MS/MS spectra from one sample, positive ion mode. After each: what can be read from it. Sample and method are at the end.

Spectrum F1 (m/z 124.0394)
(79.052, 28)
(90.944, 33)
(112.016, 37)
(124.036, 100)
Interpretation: Ion formula probably C6H6NO2+. It comes off at 235 s.

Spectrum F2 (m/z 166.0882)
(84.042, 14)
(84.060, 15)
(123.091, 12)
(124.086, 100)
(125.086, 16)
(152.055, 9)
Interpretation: No annotation. It comes off at 392 s.

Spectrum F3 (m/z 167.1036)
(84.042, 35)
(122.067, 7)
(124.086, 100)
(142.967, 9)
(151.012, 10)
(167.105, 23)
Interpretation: Ion C6H11N6+, likely [M+H]+ of C6H10N6; structure open. It comes off at 447 s.

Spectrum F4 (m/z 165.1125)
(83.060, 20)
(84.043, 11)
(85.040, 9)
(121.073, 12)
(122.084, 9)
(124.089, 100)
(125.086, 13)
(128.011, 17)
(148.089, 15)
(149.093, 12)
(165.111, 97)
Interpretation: Low-mass fragments fit 83.060 C4H7N2+. It comes off at 630 s.

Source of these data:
Mass spectrometer: maXis
Study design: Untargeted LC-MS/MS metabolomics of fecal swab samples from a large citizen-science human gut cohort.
Run type: blank
Study: AmericanGut3K dataset
Repository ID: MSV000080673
